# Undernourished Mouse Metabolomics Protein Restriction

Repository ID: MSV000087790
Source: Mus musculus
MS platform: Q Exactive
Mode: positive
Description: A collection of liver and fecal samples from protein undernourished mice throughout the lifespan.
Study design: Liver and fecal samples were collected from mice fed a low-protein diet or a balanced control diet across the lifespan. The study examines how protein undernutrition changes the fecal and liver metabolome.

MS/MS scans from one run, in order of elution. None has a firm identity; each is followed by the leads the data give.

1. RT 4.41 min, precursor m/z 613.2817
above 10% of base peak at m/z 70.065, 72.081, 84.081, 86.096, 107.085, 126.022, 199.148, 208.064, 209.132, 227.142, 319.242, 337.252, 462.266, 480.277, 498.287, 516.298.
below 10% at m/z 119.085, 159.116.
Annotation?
Ion formula C26H49N2O10S2+; adduct and structure open. Class: Steroids and steroid derivatives.
Annotated peaks: 70.065 C4H8N+ | 72.081 C4H10N+ | 84.081 C5H10N+ | 86.096 C5H12N+ | 107.085 C8H11+ | 119.085 C9H11+ | 126.022 C2H8NO3S+ | 159.116 C12H15+ | 199.148 C15H19+ | 208.064 C7H14NO4S+ | 516.298 C26H46NO7S+ loss of H3NO3S

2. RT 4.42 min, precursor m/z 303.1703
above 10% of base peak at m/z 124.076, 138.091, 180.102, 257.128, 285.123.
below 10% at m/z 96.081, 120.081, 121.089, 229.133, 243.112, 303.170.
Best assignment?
Ion formula probably C17H23N2O3+.
Annotated peaks: 96.081 C6H10N+ | 120.081 C8H10N+ loss of C9H13NO3 | 124.076 C7H10NO+ loss of C10H13NO2 | 138.091 C8H12NO+ loss of C9H11NO2 | 180.102 C10H14NO2+ loss of C7H9NO | 229.133 C14H17N2O+ loss of C3H6O2 | 243.112 C14H15N2O2+ loss of C3H8O | 257.128 C15H17N2O2+ loss of C2H6O | 303.170 C17H23N2O3+ precursor

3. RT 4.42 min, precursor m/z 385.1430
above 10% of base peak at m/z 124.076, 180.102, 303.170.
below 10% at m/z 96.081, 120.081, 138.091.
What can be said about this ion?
Tentative formulas, best first: C17H25N2O6S+, score 0.62. Top candidate: [M+H]+ of C17H24N2O6S. If C17H25N2O6S+: fragment formulas: 303.170 C17H23N2O3+, 180.102 C10H14NO2+, 138.091 C8H12NO+, 124.076 C7H10NO+, 120.081 C8H10N+, 96.081 C6H10N+. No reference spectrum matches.

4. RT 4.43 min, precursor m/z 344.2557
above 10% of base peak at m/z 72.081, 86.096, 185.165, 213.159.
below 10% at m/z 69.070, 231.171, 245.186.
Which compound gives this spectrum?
[M+H]+ of C17H33N3O4; a weak lead is Val-Leu-Ile, CCC(C)C(NC(=O)C(CC(C)C)NC(=O)C(N)C(C)C)C(=O)O or something close to it. Class: Polypeptides.
Chance of each structure for C17H33N3O4 [M+H]+: 0.06 Val-Ile-Ile, CCC(C)C(NC(=O)C(NC(=O)C(N)C(C)C)C(C)CC)C(=O)O | 0.04 Val-Ile-Leu, CCC(C)C(NC(=O)C(N)C(C)C)C(=O)NC(CC(C)C)C(=O)O | 0.03 Val-Leu-Ile, CCC(C)C(NC(=O)C(CC(C)C)NC(=O)C(N)C(C)C)C(=O)O | 0.87 none of these
Annotated peaks: 69.070 C5H9+ | 72.081 C4H10N+ | 86.096 C5H12N+ | 185.165 C10H21N2O+ loss of C7H13NO3 | 213.159 C11H21N2O2+ loss of C6H13NO2 | 231.171 C11H23N2O3+ loss of C6H11NO | 245.186 C12H25N2O3+ loss of C5H9NO

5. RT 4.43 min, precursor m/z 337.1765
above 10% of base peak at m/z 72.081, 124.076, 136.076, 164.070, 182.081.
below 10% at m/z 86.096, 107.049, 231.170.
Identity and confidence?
Ion C17H25N2O5+, likely [M+H]+ of C17H24N2O5; structure open. This scan alone may not settle the call.
Annotated peaks: 72.081 C4H10N+ | 86.096 C5H12N+ | 107.049 C7H7O+ | 124.076 C7H10NO+ | 136.076 C8H10NO+ | 164.070 C9H10NO2+ loss of C8H15NO3 | 182.081 C9H12NO3+ loss of C8H13NO2

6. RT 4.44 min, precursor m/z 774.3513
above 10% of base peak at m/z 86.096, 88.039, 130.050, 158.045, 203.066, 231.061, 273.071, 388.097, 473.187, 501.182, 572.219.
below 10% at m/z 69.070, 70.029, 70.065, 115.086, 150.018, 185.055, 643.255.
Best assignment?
Ion C32H52N7O15+, likely [M+H]+ of C32H51N7O15; structure open.
Annotated peaks: 69.070 C5H9+ | 70.029 C3H4NO+ | 70.065 C4H8N+ | 86.096 C5H12N+ | 88.039 C3H6NO2+ | 115.086 C5H11N2O+ | 130.050 C5H8NO3+ | 150.018 C7H4NO3+ | 158.045 C6H8NO4+ | 185.055 C7H9N2O4+ | 203.066 C7H11N2O5+ | 231.061 C8H11N2O6+ | 273.071 C10H13N2O7+ | 572.219 C23H34N5O12+ | 643.255 C26H39N6O13+ loss of C6H13NO2

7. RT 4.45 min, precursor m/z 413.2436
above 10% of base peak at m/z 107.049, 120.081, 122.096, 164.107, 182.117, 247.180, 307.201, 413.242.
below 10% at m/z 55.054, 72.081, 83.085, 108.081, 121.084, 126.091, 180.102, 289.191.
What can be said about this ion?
Ion formula probably C24H33N2O4+.
Annotated peaks: 55.054 C4H7+ | 72.081 C4H10N+ | 83.085 C6H11+ | 107.049 C7H7O+ | 108.081 C7H10N+ | 120.081 C8H10N+ | 122.096 C8H12N+ | 126.091 C7H12NO+ | 164.107 C10H14NO+ | 180.102 C10H14NO2+ | 182.117 C10H16NO2+ | 247.180 C15H23N2O+ loss of C9H10O3 | 289.191 C17H25N2O2+ loss of C7H8O2 | 307.201 C17H27N2O3+ loss of C7H6O | 413.242 C24H33N2O4+ precursor

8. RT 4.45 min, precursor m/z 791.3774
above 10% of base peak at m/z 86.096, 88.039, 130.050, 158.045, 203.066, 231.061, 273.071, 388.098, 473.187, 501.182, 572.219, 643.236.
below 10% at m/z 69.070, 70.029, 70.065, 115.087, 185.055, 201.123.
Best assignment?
Ion formula probably C32H55N8O15+.
Annotated peaks: 69.070 C5H9+ | 70.029 C3H4NO+ | 70.065 C4H8N+ | 86.096 C5H12N+ | 88.039 C3H6NO2+ | 115.087 C5H11N2O+ | 130.050 C5H8NO3+ | 158.045 C6H8NO4+ | 185.055 C7H9N2O4+ | 201.123 C9H17N2O3+ | 203.066 C7H11N2O5+ | 231.061 C8H11N2O6+ | 273.071 C10H13N2O7+ | 572.219 C23H34N5O12+

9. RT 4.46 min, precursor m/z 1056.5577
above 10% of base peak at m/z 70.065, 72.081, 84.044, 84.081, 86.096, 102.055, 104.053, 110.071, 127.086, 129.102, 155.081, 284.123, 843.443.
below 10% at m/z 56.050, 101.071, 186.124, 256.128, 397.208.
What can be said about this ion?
Ion formula probably C46H78N11O17+.
Annotated peaks: 56.050 C3H6N+ | 70.065 C4H8N+ | 72.081 C4H10N+ | 84.044 C4H6NO+ | 84.081 C5H10N+ | 86.096 C5H12N+ | 101.071 C4H9N2O+ | 102.055 C4H8NO2+ | 110.071 C5H8N3+ | 127.086 C6H11N2O+ | 129.102 C6H13N2O+ | 155.081 C7H11N2O2+ | 186.124 C8H16N3O2+ | 284.123 C12H18N3O5+

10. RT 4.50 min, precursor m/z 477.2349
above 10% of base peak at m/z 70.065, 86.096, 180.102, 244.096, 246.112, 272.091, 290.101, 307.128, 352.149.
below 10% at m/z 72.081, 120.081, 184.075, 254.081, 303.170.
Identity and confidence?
By mass alone: 120.081 C8H10N+, 86.096 C5H12N+, 70.065 C4H8N+. Tentative formulas, best first: C23H33N4O7+, score 0.30. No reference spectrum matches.

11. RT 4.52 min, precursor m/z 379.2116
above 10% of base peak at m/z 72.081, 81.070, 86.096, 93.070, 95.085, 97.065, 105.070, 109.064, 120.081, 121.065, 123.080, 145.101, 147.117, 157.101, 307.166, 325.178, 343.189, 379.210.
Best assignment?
By mass alone: 157.101 C12H13+, 147.117 C11H15+, 145.101 C11H13+, 123.080 C8H11O+, 121.065 C8H9O+, 120.081 C8H10N+, 109.064 C7H9O+, 105.070 C8H9+, 97.065 C6H9O+, 95.085 C7H11+, 93.070 C7H9+, 86.096 C5H12N+, 81.070 C6H9+, 72.081 C4H10N+. No confident formula. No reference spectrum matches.

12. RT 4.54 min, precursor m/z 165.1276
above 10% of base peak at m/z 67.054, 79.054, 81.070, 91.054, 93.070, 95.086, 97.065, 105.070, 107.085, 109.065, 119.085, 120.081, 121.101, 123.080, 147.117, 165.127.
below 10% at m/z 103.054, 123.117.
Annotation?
Losses from the precursor: H2O to 147.117, C2H6O to 119.085, C4H8 to 109.065, C5H8 to 97.065. By mass alone: 147.117 C11H15+, 123.117 C9H15+, 123.080 C8H11O+, 121.101 C9H13+, 120.081 C8H10N+, 119.085 C9H11+, 109.065 C7H9O+, 107.085 C8H11+, 105.070 C8H9+, 97.065 C6H9O+, 95.086 C7H11+, 93.070 C7H9+, 91.054 C7H7+, 81.070 C6H9+, 79.054 C6H7+, 67.054 C5H7+. No confident formula. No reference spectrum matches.

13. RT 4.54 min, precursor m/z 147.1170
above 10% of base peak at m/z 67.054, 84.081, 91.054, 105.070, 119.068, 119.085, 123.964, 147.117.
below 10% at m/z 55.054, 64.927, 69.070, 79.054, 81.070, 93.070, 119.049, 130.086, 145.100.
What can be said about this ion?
Losses from the precursor: C2H4 to 119.085, C3H6 to 105.070, C4H8 to 91.054, C5H8 to 79.054. By mass alone: 119.085 C9H11+, 105.070 C8H9+, 93.070 C7H9+, 91.054 C7H7+, 81.070 C6H9+, 79.054 C6H7+, 69.070 C5H9+, 67.054 C5H7+, 55.054 C4H7+. No confident formula. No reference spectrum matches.

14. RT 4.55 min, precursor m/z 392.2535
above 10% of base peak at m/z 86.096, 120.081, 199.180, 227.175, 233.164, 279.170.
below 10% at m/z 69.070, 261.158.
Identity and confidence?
[M+H]+ of C21H33N3O4; a weak lead is Leu-Leu-Phe, CC(C)CC(N)C(=O)NC(CC(C)C)C(=O)NC(Cc1ccccc1)C(=O)O or something close to it. Class: Polypeptides. This scan alone may not settle the call.
Chance of each structure for C21H33N3O4 [M+H]+: 0.17 Leu-Leu-Phe, CC(C)CC(N)C(=O)NC(CC(C)C)C(=O)NC(Cc1ccccc1)C(=O)O | 0.04 Ile-Leu-Phe, CCC(C)C(N)C(=O)NC(CC(C)C)C(=O)NC(Cc1ccccc1)C(=O)O | 0.04 Leu-Ile-Phe, CCC(C)C(NC(=O)C(N)CC(C)C)C(=O)NC(Cc1ccccc1)C(=O)O | 0.03 Ile-Ile-Phe, CCC(C)C(N)C(=O)NC(C(=O)NC(Cc1ccccc1)C(=O)O)C(C)CC | 0.72 none of these
Annotated peaks: 69.070 C5H9+ | 86.096 C5H12N+ | 120.081 C8H10N+ | 199.180 C11H23N2O+ loss of C10H11NO3 | 227.175 C12H23N2O2+ loss of C9H11NO2 | 233.164 C14H21N2O+ loss of C7H13NO3 | 261.158 C15H21N2O2+ loss of C6H13NO2 | 279.170 C15H23N2O3+ loss of C6H11NO

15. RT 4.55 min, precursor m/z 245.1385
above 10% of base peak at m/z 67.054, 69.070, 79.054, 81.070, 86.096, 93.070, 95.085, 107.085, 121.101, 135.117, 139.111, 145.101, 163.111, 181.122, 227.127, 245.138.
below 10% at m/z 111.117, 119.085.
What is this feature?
Losses from the precursor: H2O to 227.127, CH2O2 + H2O to 181.122. By mass alone: 139.111 C9H15O+, 135.117 C10H15+, 121.101 C9H13+, 111.117 C8H15+, 107.085 C8H11+, 95.085 C7H11+, 93.070 C7H9+, 86.096 C5H12N+, 81.070 C6H9+, 79.054 C6H7+, 69.070 C5H9+, 67.054 C5H7+. No confident formula. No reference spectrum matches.

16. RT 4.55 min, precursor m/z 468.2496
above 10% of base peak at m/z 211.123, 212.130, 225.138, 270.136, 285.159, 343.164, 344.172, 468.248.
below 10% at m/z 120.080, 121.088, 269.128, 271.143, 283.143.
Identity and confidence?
Tentative formulas, best first: C26H34N3O5+, score 0.34. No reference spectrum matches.

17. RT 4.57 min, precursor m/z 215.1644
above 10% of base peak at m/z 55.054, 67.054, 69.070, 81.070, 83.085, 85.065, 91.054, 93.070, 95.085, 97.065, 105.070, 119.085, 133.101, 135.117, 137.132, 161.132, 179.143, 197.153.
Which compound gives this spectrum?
Ion C12H23O3+, likely [M+H]+ of C12H22O3; structure open.
Annotated peaks: 55.054 C4H7+ loss of C8H16O3 | 67.054 C5H7+ loss of C7H16O3 | 69.070 C5H9+ loss of C7H14O3 | 81.070 C6H9+ loss of C6H14O3 | 83.085 C6H11+ loss of C6H12O3 | 85.065 C5H9O+ loss of C7H14O2 | 91.054 C7H7+ loss of C5H16O3 | 93.070 C7H9+ loss of C5H14O3 | 95.085 C7H11+ loss of C5H12O3 | 97.065 C6H9O+ loss of C6H14O2 | 105.070 C8H9+ loss of C4H14O3 | 119.085 C9H11+ loss of C3H12O3 | 133.101 C10H13+ loss of C2H10O3 | 135.117 C10H15+ loss of C2H8O3 | 137.132 C10H17+ loss of C2H6O3 | 161.132 C12H17+ loss of 3 H2O | 179.143 C12H19O+ loss of 2 H2O | 197.153 C12H21O2+ loss of H2O

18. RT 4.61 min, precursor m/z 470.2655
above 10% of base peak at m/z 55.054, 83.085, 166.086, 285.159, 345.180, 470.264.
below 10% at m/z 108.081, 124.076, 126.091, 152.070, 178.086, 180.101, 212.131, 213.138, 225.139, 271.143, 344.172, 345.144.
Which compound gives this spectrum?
By mass alone: 152.070 C8H10NO2+, 126.091 C7H12NO+, 124.076 C7H10NO+, 108.081 C7H10N+, 83.085 C6H11+, 55.054 C4H7+. Tentative formulas, best first: C26H36N3O5+, score 0.15. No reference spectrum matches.

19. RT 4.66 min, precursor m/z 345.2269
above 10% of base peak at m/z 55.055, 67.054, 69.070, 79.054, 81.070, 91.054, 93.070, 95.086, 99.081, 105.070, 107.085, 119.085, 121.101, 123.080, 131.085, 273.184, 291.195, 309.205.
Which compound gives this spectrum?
Ion C18H33O6+, likely [M+H]+ of C18H32O6; structure open.
Chance of each structure for C18H32O6 [M+H]+: 0.07 delta14-10-PhytoF, CCC(O)C=CC1OC(C(O)CCCCCCCC(=O)O)CC1O | 0.06 FA 18:2+4O, CCC(O)C1CC(O)C(C=CC(O)CCCCCCCC(=O)O)O1 | 0.04 delta10-13-PhytoF, CCC1OC(C(O)C=CC(O)CCCCCCCC(=O)O)CC1O | 0.04 delta14-9-PhytoF, CCC(O)C=CC(O)C1CC(O)C(CCCCCCCC(=O)O)O1 | 0.79 none of these
Annotated peaks: 55.055 C4H7+ | 67.054 C5H7+ | 69.070 C5H9+ | 79.054 C6H7+ | 81.070 C6H9+ | 91.054 C7H7+ | 93.070 C7H9+ | 95.086 C7H11+ | 99.081 C6H11O+ | 105.070 C8H9+ | 107.085 C8H11+ | 119.085 C9H11+ | 121.101 C9H13+ | 123.080 C8H11O+ | 131.085 C10H11+ | 273.184 C18H25O2+ loss of H8O4 | 291.195 C18H27O3+ loss of 3 H2O | 309.205 C18H29O4+ loss of 2 H2O

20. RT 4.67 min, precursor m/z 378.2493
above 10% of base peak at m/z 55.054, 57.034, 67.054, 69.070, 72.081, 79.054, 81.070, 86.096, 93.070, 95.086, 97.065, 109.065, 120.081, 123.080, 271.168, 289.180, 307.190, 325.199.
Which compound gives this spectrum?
Ion formula probably C18H36NO7+. This scan alone may not settle the call.
Annotated peaks: 55.054 C4H7+ | 57.034 C3H5O+ | 67.054 C5H7+ | 69.070 C5H9+ | 79.054 C6H7+ | 81.070 C6H9+ | 93.070 C7H9+ | 95.086 C7H11+ | 97.065 C6H9O+ | 109.065 C7H9O+ | 123.080 C8H11O+ | 289.180 C18H25O3+ loss of H11NO4 | 307.190 C18H27O4+ loss of H9NO3 | 325.199 C18H29O5+ loss of 2 H2O + NH3

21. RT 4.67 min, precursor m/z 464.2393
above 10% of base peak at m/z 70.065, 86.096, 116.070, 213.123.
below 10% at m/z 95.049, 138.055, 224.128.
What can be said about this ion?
By mass alone: 116.070 C5H10NO2+, 95.049 C6H7O+, 86.096 C5H12N+, 70.065 C4H8N+. Tentative formulas, best first: C23H34N3O7+, score 0.42. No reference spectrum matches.

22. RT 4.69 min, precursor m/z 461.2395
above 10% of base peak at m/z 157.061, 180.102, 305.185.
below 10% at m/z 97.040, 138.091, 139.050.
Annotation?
Tentative formulas, best first: C23H33N4O6+, score 0.61. Top candidate: [M+H]+ of C23H32N4O6. If C23H33N4O6+: main product ions: 305.185 C17H25N2O3+, 180.102 C10H14NO2+, 157.061 C6H9N2O3+, 139.050 C6H7N2O2+, 138.091 C8H12NO+, 97.040 C4H5N2O+. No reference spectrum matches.

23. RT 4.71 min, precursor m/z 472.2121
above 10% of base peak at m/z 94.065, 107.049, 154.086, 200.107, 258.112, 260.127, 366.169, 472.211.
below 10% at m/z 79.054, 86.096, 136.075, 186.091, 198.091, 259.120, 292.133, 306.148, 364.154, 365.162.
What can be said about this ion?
Tentative formulas, best first: C29H30NO5+, score 0.79. Top candidate: [M+H]+ of C29H29NO5. If C29H30NO5+: peaks explained: 366.169 C22H24NO4+, 364.154 C22H22NO4+, 306.148 C20H20NO2+, 292.133 C19H18NO2+, 260.127 C15H18NO3+, 258.112 C15H16NO3+, 200.107 C13H14NO+, 198.091 C13H12NO+, 186.091 C12H12NO+, 154.086 C8H12NO2+, 136.075 C8H10NO+, 107.049 C7H7O+, 94.065 C6H8N+, 86.096 C5H12N+, 79.054 C6H7+. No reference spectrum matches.

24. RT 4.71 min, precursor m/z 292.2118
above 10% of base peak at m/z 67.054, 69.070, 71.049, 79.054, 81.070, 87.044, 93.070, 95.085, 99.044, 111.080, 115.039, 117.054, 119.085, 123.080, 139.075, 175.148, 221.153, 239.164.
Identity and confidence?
A weak lead: FA 14:1;O3, C14H26O5, [M+NH4]+.
Annotated peaks: 67.054 C5H7+ | 69.070 C5H9+ | 71.049 C4H7O+ | 79.054 C6H7+ | 81.070 C6H9+ | 87.044 C4H7O2+ | 93.070 C7H9+ loss of C7H21NO5 | 95.085 C7H11+ loss of C7H19NO5 | 99.044 C5H7O2+ loss of C9H23NO3 | 111.080 C7H11O+ loss of C7H19NO4 | 115.039 C5H7O3+ loss of C9H23NO2 | 117.054 C5H9O3+ loss of C9H21NO2 | 119.085 C9H11+ loss of C5H19NO5 | 123.080 C8H11O+ loss of C6H19NO4 | 139.075 C8H11O2+ loss of C6H19NO3 | 175.148 C13H19+ loss of CH11NO5 | 221.153 C14H21O2+ loss of H9NO3 | 239.164 C14H23O3+ loss of 2 H2O + NH3

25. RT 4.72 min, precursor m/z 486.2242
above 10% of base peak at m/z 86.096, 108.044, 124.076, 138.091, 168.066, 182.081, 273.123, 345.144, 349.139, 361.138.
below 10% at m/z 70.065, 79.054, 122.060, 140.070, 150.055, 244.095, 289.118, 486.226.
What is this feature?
By mass alone: 168.066 C8H10NO3+, 140.070 C7H10NO2+, 138.091 C8H12NO+, 124.076 C7H10NO+, 122.060 C7H8NO+, 108.044 C6H6NO+, 86.096 C5H12N+, 79.054 C6H7+, 70.065 C4H8N+. Tentative formulas, best first: C25H32N3O7+, score 0.08. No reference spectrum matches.
